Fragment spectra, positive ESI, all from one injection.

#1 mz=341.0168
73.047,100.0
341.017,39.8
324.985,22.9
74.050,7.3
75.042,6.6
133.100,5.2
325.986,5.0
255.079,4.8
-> Likely siloxane background ion. Confidence 0.95. RT = 24.2 min

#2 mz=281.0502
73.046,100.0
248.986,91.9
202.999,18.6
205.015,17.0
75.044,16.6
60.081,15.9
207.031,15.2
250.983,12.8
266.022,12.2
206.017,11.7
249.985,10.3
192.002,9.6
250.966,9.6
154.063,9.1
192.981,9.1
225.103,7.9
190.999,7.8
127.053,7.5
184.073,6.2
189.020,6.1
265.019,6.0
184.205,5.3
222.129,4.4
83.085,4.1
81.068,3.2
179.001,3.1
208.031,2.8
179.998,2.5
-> Likely siloxane background ion. Confidence 0.95. RT = 24.2 min

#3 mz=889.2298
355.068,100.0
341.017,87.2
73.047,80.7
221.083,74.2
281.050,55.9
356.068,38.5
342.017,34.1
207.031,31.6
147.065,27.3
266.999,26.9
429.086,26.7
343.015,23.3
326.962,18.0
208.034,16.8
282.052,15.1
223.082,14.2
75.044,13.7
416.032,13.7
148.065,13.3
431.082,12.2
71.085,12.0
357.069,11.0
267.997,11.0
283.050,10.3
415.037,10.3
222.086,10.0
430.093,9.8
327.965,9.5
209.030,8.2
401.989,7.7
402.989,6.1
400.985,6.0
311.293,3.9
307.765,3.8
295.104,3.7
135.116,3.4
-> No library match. Formula: undetermined. By mass alone: 75.044 C3H7O2+, 71.085 C5H11+. RT = 24.2 min

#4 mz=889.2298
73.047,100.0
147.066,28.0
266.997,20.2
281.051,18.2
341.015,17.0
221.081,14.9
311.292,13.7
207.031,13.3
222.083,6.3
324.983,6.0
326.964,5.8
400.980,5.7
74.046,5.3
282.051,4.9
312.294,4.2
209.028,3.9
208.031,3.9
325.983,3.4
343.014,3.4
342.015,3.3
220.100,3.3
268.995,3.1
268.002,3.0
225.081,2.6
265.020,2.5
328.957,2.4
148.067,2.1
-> Likely siloxane background ion. Confidence 0.95. RT = 24.2 min

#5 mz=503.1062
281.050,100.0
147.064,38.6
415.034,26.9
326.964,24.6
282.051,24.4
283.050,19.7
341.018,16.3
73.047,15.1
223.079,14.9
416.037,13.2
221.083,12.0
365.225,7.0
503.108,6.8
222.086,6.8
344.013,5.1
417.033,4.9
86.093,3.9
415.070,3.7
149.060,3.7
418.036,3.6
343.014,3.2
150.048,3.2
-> Likely siloxane background ion. Confidence 0.95. RT = 24.2 min

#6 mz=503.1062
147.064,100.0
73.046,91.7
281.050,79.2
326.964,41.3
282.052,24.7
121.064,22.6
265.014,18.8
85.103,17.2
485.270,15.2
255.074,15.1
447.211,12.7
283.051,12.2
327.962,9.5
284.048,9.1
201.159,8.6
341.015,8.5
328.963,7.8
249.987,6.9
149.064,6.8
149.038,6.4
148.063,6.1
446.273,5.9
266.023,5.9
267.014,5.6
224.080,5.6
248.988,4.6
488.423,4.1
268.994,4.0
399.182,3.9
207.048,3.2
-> Likely siloxane background ion. Confidence 0.95. RT = 24.2 min

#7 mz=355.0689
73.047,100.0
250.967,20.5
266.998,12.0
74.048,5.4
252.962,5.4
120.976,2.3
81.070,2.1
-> Likely siloxane background ion. Confidence 0.95. RT = 24.2 min

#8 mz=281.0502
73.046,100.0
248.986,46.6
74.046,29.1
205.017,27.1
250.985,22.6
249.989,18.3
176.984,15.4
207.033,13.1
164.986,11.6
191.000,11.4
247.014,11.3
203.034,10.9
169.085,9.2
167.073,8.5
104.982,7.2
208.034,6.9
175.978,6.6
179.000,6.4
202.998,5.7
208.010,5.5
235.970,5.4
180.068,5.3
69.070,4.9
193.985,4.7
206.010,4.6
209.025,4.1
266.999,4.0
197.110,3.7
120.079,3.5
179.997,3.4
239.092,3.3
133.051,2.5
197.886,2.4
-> Likely siloxane background ion. Confidence 0.95. RT = 24.2 min

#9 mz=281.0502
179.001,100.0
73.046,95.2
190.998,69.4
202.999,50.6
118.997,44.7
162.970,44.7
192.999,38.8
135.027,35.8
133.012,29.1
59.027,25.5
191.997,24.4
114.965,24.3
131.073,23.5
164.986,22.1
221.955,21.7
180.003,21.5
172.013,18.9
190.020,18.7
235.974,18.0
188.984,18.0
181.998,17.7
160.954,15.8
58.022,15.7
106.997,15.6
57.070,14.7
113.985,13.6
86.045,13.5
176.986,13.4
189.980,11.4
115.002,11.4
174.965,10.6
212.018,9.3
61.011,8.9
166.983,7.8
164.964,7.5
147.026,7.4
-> Likely siloxane background ion. A better scan would help confirm this. Confidence 0.93. RT = 24.2 min

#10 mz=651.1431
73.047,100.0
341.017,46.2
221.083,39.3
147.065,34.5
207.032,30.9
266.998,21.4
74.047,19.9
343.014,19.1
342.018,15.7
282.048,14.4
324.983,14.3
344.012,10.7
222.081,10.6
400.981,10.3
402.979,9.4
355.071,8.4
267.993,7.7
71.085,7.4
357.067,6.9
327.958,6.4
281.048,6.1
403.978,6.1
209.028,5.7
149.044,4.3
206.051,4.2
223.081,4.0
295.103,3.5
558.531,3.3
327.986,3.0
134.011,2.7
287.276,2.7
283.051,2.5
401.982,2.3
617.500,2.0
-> Likely siloxane background ion. Confidence 0.95. RT = 24.2 min

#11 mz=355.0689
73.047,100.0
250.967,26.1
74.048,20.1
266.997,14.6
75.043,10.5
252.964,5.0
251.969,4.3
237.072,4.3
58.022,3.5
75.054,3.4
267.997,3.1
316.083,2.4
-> Likely siloxane background ion. Confidence 0.95. RT = 24.3 min

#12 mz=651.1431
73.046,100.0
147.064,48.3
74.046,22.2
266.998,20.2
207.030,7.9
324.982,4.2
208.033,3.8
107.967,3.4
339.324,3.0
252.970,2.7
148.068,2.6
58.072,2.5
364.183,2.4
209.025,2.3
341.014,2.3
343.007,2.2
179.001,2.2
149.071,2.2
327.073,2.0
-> Likely siloxane background ion. Confidence 0.95. RT = 24.3 min

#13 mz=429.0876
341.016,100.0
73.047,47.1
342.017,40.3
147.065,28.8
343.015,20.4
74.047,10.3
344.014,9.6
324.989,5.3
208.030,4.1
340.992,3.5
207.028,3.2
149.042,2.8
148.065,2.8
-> Likely siloxane background ion. Confidence 0.95. RT = 24.3 min

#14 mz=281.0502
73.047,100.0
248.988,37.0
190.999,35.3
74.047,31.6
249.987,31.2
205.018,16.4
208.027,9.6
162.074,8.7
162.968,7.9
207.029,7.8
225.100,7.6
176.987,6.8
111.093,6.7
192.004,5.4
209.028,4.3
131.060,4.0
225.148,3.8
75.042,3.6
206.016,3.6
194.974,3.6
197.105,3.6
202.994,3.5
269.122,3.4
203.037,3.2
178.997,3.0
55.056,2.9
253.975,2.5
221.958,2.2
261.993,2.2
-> Likely siloxane background ion. Confidence 0.95. RT = 24.3 min

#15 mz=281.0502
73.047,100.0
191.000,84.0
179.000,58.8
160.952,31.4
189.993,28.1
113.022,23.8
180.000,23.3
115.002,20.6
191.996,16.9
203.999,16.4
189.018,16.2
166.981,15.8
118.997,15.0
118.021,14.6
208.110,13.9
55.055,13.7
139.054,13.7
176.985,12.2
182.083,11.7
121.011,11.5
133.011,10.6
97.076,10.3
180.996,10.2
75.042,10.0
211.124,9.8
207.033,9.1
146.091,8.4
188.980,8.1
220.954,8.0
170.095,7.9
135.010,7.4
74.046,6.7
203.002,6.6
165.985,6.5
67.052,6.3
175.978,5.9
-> Likely siloxane background ion. A better scan would help confirm this. Confidence 0.93. RT = 24.3 min

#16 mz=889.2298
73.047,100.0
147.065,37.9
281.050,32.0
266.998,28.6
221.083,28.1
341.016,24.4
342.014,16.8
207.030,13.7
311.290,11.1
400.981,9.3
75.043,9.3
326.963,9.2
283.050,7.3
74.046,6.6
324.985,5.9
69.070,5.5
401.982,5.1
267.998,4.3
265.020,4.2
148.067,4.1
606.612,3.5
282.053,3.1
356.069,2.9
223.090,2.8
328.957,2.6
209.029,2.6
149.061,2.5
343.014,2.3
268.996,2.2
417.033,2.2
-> Likely siloxane background ion. Confidence 0.95. RT = 24.3 min

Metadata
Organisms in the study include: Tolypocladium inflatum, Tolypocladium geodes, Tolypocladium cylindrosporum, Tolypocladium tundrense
Mass spectrometer: 6545 Q-TOF LC/MS
Preparation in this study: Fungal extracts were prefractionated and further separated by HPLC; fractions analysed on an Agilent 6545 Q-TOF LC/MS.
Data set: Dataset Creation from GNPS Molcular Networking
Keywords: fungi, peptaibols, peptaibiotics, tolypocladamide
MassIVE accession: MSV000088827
